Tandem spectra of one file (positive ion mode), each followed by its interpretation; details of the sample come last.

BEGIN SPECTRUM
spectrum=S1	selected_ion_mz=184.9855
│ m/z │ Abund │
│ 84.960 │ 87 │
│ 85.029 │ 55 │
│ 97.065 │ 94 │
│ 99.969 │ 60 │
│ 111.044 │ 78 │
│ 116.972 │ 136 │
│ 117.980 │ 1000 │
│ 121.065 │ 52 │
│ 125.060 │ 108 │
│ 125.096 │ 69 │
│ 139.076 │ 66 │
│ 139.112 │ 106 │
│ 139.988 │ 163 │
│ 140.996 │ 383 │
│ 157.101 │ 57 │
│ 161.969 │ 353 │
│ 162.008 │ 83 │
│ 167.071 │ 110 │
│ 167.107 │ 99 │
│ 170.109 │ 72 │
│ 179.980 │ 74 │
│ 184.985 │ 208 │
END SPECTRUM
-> Likely inorganic or metal-containing ion. This scan alone may not settle the call. Observed at 9.5 min.

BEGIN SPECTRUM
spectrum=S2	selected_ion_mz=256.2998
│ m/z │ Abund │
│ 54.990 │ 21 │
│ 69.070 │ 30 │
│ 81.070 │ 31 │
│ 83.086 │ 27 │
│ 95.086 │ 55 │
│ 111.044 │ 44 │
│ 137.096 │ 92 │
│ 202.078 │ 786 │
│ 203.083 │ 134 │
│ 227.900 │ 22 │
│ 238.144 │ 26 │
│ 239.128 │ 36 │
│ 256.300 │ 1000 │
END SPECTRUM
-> Best ion formula, uncertain: C17H38N+. The call may need more than this one scan. Observed at 9.4 min.

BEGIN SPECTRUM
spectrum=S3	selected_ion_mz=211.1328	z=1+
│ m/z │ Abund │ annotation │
│ 69.070 │ 94 │ C5H9+ │
│ 81.070 │ 98 │ C6H9+ │
│ 95.085 │ 188 │ C7H11+ │
│ 107.086 │ 129 │ C8H11+ │
│ 109.065 │ 89 │ C7H9O+ │
│ 109.101 │ 200 │ C8H13+ │
│ 111.081 │ 104 │ C7H11O+ │
│ 119.086 │ 97 │ C9H11+ │
│ 123.080 │ 174 │  │
│ 123.117 │ 95 │ C9H15+ │
│ 135.081 │ 80 │ C9H11O+ │
│ 137.096 │ 98 │ C9H13O+ │
│ 147.117 │ 185 │ C11H15+ │
│ 151.112 │ 456 │ C10H15O+ │
│ 165.091 │ 75 │ C10H13O2+ │
│ 175.112 │ 77 │ C12H15O+ │
│ 175.148 │ 129 │  │
│ 193.122 │ 281 │ C12H17O2+ │
│ 193.159 │ 72 │  │
│ 202.078 │ 1000 │  │
│ 203.082 │ 173 │  │
│ 211.133 │ 205 │ C12H19O3+ (precursor) │
END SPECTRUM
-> C12H19O3+; most likely C12H18O3 as [M+H]+. No structure assigned. Observed at 9.5 min.

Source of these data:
Mass spectrometer: Orbitrap Exploris 480
Study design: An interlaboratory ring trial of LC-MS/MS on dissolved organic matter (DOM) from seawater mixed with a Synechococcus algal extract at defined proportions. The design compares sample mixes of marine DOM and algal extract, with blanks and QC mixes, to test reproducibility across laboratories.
Run type: blank
Method: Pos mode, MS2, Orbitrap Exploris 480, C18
Title: DOM Interlab Ring Trial LCMS - Lab 26
Keywords: LCMS, DOM, Algal, Interlab
